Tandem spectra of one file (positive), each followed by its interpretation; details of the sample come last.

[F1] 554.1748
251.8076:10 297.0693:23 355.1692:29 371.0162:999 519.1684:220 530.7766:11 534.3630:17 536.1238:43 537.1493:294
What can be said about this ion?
Formula candidates: C30H29NNaO8+ (81% of fragment height); C36H28NO3S+ (81% of fragment height). Neutral losses: NH3 to 537.1493. Observed at 521 s.

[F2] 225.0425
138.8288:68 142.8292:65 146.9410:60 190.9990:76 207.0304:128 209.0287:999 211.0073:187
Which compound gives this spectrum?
Likely inorganic or metal-containing ion. A better scan would help confirm this. Observed at 528 s.

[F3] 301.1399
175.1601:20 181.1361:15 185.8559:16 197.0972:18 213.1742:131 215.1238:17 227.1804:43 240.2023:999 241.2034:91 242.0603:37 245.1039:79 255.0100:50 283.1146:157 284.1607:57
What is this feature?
Composition C16H22NaO4+; not identified further. This ion alone may not settle the call. Observed at 550 s.

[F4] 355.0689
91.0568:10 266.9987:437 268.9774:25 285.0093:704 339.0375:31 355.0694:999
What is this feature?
Likely siloxane background ion. Observed at 559 s.

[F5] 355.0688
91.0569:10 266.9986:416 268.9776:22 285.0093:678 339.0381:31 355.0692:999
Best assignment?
Likely siloxane background ion. Observed at 598 s.

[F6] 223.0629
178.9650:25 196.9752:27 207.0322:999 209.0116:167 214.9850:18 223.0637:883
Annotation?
Best ion formula, uncertain: C11H12ClN2O+. Observed at 528 s.

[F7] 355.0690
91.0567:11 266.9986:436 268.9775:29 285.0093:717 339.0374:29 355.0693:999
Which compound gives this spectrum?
Likely siloxane background ion. Observed at 531 s.

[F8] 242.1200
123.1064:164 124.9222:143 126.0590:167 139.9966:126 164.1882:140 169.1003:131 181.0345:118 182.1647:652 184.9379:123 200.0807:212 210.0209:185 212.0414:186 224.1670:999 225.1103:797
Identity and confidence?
Best ion formula, uncertain: C12H20NO2S+. A better scan would help confirm this. Some main peaks are unassigned, so the spectrum may be mixed. Observed at 557 s.

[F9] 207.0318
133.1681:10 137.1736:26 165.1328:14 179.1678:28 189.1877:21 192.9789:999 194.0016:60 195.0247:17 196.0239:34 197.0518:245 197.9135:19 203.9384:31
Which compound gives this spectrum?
Likely inorganic or metal-containing ion. A better scan would help confirm this. Observed at 524 s.

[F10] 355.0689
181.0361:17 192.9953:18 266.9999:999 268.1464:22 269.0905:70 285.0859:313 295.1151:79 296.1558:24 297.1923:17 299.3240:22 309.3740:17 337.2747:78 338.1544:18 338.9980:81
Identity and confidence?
Likely siloxane background ion. A better scan would help confirm this. Observed at 552 s.

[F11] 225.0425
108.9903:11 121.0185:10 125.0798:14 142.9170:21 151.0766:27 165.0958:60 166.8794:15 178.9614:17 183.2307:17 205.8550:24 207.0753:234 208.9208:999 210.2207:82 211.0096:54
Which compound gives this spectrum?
Likely inorganic or metal-containing ion. A better scan would help confirm this. Observed at 529 s.

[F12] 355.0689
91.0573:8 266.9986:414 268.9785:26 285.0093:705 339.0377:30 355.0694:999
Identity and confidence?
Likely siloxane background ion. Observed at 551 s.

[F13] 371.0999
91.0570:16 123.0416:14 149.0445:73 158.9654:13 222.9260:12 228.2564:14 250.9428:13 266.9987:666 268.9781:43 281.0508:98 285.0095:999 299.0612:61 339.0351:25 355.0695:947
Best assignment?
Likely siloxane background ion. A better scan would help confirm this. Observed at 552 s.

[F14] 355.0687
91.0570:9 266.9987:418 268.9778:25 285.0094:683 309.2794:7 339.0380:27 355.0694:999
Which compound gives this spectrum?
Likely siloxane background ion. Observed at 586 s.

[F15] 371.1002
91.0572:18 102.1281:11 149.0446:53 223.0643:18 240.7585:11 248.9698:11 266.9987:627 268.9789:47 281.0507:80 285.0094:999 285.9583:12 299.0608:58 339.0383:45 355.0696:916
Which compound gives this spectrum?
Likely siloxane background ion. A better scan would help confirm this. Observed at 540 s.

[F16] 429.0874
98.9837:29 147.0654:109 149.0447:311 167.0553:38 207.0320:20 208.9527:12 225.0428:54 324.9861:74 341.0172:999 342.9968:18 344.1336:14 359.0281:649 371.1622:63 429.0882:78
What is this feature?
Likely siloxane background ion. Observed at 544 s.

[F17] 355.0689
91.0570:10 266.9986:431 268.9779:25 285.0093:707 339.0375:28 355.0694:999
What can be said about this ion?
Likely siloxane background ion. Observed at 541 s.

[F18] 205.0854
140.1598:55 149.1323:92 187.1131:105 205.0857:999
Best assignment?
Best ion formula, uncertain: C12H13O3+. A better scan would help confirm this. Observed at 550 s.

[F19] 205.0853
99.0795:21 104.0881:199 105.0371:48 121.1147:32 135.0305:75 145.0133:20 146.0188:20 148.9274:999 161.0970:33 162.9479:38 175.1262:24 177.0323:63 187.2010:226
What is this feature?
Best ion formula, uncertain: C12H13O3+. A better scan would help confirm this. Some main peaks are unassigned, so the spectrum may be mixed. Observed at 585 s.

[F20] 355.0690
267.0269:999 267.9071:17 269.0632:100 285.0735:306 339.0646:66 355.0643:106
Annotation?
Likely siloxane background ion. A better scan would help confirm this. Observed at 522 s.

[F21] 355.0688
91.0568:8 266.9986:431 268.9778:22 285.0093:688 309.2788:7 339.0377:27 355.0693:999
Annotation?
Likely siloxane background ion. Observed at 571 s.

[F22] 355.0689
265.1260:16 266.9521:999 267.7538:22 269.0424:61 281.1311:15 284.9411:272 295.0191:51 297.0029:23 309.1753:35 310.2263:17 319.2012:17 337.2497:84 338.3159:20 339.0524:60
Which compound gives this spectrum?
Likely siloxane background ion. A better scan would help confirm this. Observed at 560 s.

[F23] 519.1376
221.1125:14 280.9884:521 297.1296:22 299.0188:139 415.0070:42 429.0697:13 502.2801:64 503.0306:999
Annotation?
Likely siloxane background ion. A better scan would help confirm this. Observed at 527 s.

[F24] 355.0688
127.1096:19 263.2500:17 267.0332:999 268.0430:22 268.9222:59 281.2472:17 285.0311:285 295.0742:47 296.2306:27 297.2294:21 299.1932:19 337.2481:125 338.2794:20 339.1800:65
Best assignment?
Likely siloxane background ion. A better scan would help confirm this. Observed at 600 s.

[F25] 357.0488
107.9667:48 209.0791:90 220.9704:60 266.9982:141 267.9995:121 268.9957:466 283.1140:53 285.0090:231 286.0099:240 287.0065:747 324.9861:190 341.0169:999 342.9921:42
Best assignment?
Likely siloxane background ion. Observed at 579 s.

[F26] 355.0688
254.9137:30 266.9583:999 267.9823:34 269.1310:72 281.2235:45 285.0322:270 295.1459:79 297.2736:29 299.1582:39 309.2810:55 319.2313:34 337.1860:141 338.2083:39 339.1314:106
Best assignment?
Likely siloxane background ion. A better scan would help confirm this. Observed at 572 s.

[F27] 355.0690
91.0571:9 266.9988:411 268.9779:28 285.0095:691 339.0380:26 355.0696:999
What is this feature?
Likely siloxane background ion. Observed at 521 s.

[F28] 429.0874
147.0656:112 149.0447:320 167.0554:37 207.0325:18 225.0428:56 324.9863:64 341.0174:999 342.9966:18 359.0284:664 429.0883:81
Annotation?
Likely siloxane background ion. Observed at 595 s.

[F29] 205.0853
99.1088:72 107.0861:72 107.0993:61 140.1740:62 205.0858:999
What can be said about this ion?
Best ion formula, uncertain: C12H13O3+. Observed at 585 s.

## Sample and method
Mass spectrometer: LTQ Velos ETD
Method: LC-MS/MS lipidomics positive mode
Run type: blank
Title: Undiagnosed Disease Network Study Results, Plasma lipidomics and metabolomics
